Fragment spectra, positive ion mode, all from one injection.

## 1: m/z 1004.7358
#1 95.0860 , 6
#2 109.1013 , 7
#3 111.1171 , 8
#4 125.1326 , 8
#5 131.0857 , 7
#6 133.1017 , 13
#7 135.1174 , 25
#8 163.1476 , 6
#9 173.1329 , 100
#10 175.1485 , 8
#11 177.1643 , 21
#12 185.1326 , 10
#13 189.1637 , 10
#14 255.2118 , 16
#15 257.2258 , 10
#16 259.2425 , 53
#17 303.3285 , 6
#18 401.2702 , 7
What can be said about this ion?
Main product ions: 259.2425 C19H31+, 173.1329 C13H17+. Best ion formula, uncertain: C65H98NO7+. Confidence 0.54. Eluted at 785 s.

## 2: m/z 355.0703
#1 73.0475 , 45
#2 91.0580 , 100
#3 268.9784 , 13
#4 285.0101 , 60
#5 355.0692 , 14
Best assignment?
Likely siloxane background ion. Confidence 0.95. Eluted at 792 s.

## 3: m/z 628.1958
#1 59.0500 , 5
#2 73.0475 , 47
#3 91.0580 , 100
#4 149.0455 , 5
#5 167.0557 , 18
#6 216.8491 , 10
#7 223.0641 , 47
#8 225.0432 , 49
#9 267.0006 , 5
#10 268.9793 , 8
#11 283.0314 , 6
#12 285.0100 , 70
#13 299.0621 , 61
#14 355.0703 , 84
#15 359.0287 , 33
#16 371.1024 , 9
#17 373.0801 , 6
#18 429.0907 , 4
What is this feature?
Likely siloxane background ion. Confidence 0.95. Eluted at 792 s.

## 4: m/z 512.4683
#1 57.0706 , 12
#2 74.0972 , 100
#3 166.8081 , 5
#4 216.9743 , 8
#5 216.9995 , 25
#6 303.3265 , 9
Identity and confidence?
Best ion formula, uncertain: C31H62NO4+. Confidence 0.78. Eluted at 793 s.

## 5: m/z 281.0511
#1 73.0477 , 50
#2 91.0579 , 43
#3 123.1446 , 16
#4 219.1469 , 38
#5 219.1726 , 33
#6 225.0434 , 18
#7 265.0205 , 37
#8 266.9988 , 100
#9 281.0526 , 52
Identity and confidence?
Likely siloxane background ion. Confidence 0.95. Eluted at 796 s.

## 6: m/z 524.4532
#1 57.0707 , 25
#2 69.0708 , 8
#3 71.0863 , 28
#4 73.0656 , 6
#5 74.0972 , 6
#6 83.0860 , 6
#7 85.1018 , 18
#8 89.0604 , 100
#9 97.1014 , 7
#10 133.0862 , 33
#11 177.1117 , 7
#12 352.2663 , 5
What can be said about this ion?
Main product ions: 71.0863 C5H11+, 57.0707 C4H9+. [M+NH4]+ of C28H58O7; a weak lead is CCCCCCCCCCCCCCCCOCCOCCOCCOCCOCCOCCO or something close to it. Confidence 0.67. Eluted at 802 s.
Candidates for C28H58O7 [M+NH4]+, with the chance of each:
- CCCCCCCCCCCCCCCCOCCOCCOCCOCCOCCOCCO 67%
- something else 33%

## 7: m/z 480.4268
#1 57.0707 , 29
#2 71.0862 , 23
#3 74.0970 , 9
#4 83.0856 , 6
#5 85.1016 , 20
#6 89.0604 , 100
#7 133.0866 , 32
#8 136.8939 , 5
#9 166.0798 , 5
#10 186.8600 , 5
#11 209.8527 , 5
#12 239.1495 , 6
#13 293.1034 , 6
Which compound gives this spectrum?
Fragment formulas: 239.1495 C10H23O6+, 85.1016 C6H13+, 71.0862 C5H11+, 57.0707 C4H9+. [M+NH4]+ of C26H54O6; a weak lead is 2-[2-[2-[2-(2-hexadecoxyethoxy)ethoxy]ethoxy]ethoxy]ethanol, CCCCCCCCCCCCCCCCOCCOCCOCCOCCOCCO or something close to it. Likely class: Organooxygen compounds. Confidence 0.58. Eluted at 803 s.
Candidates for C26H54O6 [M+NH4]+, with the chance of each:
- 2-[2-[2-[2-(2-hexadecoxyethoxy)ethoxy]ethoxy]ethoxy]ethanol, CCCCCCCCCCCCCCCCOCCOCCOCCOCCOCCO 58%
- something else 42%

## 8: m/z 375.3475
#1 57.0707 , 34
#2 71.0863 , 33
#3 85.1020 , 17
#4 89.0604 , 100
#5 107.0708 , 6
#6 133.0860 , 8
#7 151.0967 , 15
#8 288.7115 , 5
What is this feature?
Main product ions: 151.0967 C6H15O4+, 107.0708 C4H11O3+, 85.1020 C6H13+, 71.0863 C5H11+, 57.0707 C4H9+. [M+H]+ of C22H46O4; a weak lead is 1-[2-[2-(2-butoxyethoxy)ethoxy]ethoxy]dodecane, CCCCCCCCCCCCOCCOCCOCCOCCCC or something close to it. Likely class: Organooxygen compounds. Confidence 0.61. Eluted at 806 s.
Candidates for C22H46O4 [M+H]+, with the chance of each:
- 1-[2-[2-(2-butoxyethoxy)ethoxy]ethoxy]dodecane, CCCCCCCCCCCCOCCOCCOCCOCCCC 61%
- 2-[2-(2-hexadecoxyethoxy)ethoxy]ethanol, CCCCCCCCCCCCCCCCOCCOCCOCCO 9%
- something else 30%

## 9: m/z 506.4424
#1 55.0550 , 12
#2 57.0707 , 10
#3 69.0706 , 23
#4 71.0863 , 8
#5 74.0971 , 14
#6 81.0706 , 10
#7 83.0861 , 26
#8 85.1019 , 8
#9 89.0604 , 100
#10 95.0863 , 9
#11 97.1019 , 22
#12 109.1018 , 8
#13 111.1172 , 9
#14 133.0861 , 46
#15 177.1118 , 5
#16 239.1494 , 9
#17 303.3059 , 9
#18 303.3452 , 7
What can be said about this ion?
Fragments: 97.1019 C7H13+, 83.0861 C6H11+, 69.0706 C5H9+. [M+NH4]+ of C28H56O6; a weak lead is CCCCCCCCC=CCCCCCCCCOCCOCCOCCOCCOCCO or something close to it. Confidence 0.60. Eluted at 807 s.
Candidates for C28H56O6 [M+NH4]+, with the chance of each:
- CCCCCCCCC=CCCCCCCCCOCCOCCOCCOCCOCCO 60%
- something else 40%

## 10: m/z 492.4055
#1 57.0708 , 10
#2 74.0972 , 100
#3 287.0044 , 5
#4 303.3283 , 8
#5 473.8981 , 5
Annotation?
Best ion formula, uncertain: C30H54NO4+. This scan alone may not settle the call. Confidence 0.70. Eluted at 809 s.

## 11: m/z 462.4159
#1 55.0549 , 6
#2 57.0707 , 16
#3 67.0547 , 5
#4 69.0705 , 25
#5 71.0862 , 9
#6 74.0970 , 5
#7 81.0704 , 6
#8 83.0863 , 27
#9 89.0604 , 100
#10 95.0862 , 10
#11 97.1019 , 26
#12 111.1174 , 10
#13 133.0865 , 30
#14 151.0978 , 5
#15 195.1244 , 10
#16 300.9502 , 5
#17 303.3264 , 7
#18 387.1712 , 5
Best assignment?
Main product ions: 97.1019 C7H13+, 83.0863 C6H11+. [M+NH4]+ of C26H52O5; a weak lead is 2-[2-[2-(2-octadec-9-enoxyethoxy)ethoxy]ethoxy]ethanol, CCCCCCCCC=CCCCCCCCCOCCOCCOCCOCCO or something close to it. Confidence 0.63. Eluted at 810 s.
Candidates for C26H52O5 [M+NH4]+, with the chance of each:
- 2-[2-[2-(2-octadec-9-enoxyethoxy)ethoxy]ethoxy]ethanol, CCCCCCCCC=CCCCCCCCCOCCOCCOCCOCCO 63%
- something else 37%

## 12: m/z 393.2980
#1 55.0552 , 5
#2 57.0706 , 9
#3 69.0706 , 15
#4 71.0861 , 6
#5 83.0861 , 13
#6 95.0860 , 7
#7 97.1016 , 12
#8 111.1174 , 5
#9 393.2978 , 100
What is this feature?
Likely Di(2-ethylhexyl) adipate, CCCCC(CC)COC(=O)CCCCC(=O)OCC(CC)CCCC (C22H42O4, [M+Na]+). This ion alone may not settle the call. Confidence 0.77. Eluted at 811 s.

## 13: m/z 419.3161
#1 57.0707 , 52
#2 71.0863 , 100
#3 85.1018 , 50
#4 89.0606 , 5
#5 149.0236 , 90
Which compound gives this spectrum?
Small ions: 149.0236 C8H5O3+, 85.1018 C6H13+, 71.0863 C5H11+. Possible markers: 149.0236 (phthalate). Eluted at 813 s.

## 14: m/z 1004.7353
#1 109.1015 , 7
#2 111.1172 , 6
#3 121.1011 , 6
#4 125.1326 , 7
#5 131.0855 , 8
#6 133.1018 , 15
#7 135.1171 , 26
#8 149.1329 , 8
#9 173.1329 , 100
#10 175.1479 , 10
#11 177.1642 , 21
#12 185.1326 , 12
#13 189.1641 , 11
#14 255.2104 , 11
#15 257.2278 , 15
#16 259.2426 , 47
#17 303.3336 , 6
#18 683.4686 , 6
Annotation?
Fragment formulas: 259.2426 C19H31+, 257.2278 C19H29+, 177.1642 C13H21+, 173.1329 C13H17+, 135.1171 C10H15+, 133.1018 C10H13+. Best ion formula, uncertain: C65H98NO7+. Confidence 0.54. Eluted at 818 s.

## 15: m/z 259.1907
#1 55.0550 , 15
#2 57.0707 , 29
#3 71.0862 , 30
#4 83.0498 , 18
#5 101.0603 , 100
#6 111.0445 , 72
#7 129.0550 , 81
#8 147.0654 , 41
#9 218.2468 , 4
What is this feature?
Fragment formulas: 147.0654 C6H11O4+, 129.0550 C6H9O3+, 111.0445 C6H7O2+, 101.0603 C5H9O2+. [M+H]+ of C14H26O4; probably Mono(2-ethylhexyl) adipate, CCCCC(CC)COC(=O)CCCCC(=O)O or a near isomer. Confidence 0.83. Eluted at 821 s.
Candidates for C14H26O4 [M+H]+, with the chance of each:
- Mono(2-ethylhexyl) adipate, CCCCC(CC)COC(=O)CCCCC(=O)O 40%
- Diisobutyl adipate, CC(C)COC(=O)CCCCC(=O)OCC(C)C 4%
- something else 56%

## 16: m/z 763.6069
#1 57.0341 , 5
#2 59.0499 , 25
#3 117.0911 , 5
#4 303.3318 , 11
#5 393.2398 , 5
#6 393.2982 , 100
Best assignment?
Likely Di(2-ethylhexyl) adipate, CCCCC(CC)COC(=O)CCCCC(=O)OCC(CC)CCCC (C22H42O4, [2M+Na]+). This ion alone may not settle the call. Confidence 0.82. Eluted at 823 s.

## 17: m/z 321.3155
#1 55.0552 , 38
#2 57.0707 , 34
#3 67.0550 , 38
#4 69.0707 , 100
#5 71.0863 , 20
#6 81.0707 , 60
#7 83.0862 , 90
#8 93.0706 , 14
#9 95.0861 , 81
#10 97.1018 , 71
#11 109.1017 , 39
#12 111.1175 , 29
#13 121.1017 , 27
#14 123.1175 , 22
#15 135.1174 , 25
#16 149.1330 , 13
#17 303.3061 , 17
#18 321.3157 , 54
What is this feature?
Losses from the precursor: H2O to 303.3061. Peaks explained: 95.0861 C7H11+, 83.0862 C6H11+, 69.0707 C5H9+. C22H41O+; most likely C22H42O2 as [M+H-H2O]+. No structure assigned. Confidence 0.86. Eluted at 831 s.

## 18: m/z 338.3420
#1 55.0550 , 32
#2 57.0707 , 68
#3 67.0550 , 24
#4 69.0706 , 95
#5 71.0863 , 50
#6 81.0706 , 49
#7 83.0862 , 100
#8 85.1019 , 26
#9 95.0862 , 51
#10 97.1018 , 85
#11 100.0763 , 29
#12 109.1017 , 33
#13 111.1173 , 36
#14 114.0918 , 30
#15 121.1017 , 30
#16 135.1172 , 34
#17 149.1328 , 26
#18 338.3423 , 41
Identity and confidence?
Fragments: 83.0862 C6H11+, 69.0706 C5H9+. C22H44NO+; most likely C22H43NO as [M+H]+. No structure assigned. Likely class: Fatty Acyls. Confidence 0.94. Eluted at 834 s.

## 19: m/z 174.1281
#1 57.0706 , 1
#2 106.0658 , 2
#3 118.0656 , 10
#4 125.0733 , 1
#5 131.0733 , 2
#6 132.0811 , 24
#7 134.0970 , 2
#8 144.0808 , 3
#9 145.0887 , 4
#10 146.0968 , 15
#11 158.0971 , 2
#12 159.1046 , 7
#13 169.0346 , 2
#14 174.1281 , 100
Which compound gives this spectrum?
Losses from the precursor: C2H4 to 146.0968, C3H6 to 132.0811, C4H8 to 118.0656. Assigned ions: 146.0968 C10H12N+, 144.0808 C10H10N+, 132.0811 C9H10N+, 118.0656 C8H8N+. Likely 2,2,4-Trimethyl-1,2-dihydroquinoline, CC1=CC(C)(C)Nc2ccccc21 (C12H15N, [M+H]+). Likely class: Quinolines and derivatives. Confidence 0.85. Eluted at 836 s.
Candidates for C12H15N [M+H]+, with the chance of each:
- 2,2,4-Trimethyl-1,2-dihydroquinoline, CC1=CC(C)(C)Nc2ccccc21 85%
- something else 15%

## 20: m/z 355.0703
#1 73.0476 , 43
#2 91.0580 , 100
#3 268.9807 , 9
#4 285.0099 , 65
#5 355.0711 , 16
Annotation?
Likely siloxane background ion. Confidence 0.95. Eluted at 845 s.

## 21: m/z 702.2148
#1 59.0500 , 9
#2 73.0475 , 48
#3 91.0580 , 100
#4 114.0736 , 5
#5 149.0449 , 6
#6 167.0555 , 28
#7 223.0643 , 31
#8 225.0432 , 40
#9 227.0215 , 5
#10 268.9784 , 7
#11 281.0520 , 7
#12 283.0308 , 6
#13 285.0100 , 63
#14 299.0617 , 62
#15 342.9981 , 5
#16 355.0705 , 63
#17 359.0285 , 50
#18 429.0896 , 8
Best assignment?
Likely siloxane background ion. Confidence 0.95. Eluted at 847 s.

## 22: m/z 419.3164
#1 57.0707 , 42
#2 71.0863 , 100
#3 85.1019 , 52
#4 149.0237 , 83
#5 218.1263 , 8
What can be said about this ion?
Tentative formulas, best first: C26H43O4+ (score 0.89, explains 61%). Top candidate: [M+H]+ of C26H42O4. If C26H43O4+: peaks explained: 149.0237 C8H5O3+, 85.1019 C6H13+, 71.0863 C5H11+. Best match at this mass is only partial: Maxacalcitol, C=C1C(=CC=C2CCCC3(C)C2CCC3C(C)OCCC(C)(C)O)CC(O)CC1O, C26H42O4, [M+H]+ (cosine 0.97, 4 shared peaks). Eluted at 856 s.

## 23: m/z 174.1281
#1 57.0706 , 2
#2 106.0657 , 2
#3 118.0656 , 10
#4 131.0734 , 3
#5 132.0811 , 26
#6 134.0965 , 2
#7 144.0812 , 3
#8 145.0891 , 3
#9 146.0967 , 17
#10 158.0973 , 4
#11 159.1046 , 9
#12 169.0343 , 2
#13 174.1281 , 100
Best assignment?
Losses from the precursor: C2H4 to 146.0967, C3H6 to 132.0811, C4H8 to 118.0656. Assigned ions: 146.0967 C10H12N+, 132.0811 C9H10N+, 118.0656 C8H8N+. Likely 2,2,4-Trimethyl-1,2-dihydroquinoline, CC1=CC(C)(C)Nc2ccccc21 (C12H15N, [M+H]+). Confidence 0.85. Eluted at 858 s.
Candidates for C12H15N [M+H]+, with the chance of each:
- 2,2,4-Trimethyl-1,2-dihydroquinoline, CC1=CC(C)(C)Nc2ccccc21 85%
- something else 15%

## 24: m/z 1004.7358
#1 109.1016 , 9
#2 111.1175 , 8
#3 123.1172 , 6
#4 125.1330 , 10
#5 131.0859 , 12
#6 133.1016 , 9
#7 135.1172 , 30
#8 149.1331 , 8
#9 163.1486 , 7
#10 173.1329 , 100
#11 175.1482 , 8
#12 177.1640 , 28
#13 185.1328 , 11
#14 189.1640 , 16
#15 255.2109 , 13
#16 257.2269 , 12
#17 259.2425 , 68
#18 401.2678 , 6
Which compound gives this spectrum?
Fragments: 259.2425 C19H31+, 255.2109 C19H27+, 189.1640 C14H21+, 177.1640 C13H21+, 173.1329 C13H17+, 135.1172 C10H15+. Best ion formula, uncertain: C65H98NO7+. Confidence 0.54. Eluted at 865 s.

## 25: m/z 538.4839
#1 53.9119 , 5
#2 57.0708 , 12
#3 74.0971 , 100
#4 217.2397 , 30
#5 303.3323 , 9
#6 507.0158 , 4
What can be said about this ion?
Peaks explained: 74.0971 C4H12N+, 57.0708 C4H9+. Best ion formula, uncertain: C33H64NO4+. Confidence 0.71. Eluted at 873 s.

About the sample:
Acquired on: Q Exactive HF
Preparation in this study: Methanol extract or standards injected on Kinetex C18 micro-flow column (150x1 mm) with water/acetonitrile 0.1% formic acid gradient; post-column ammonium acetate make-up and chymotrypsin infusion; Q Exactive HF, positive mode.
Run type: standard
Data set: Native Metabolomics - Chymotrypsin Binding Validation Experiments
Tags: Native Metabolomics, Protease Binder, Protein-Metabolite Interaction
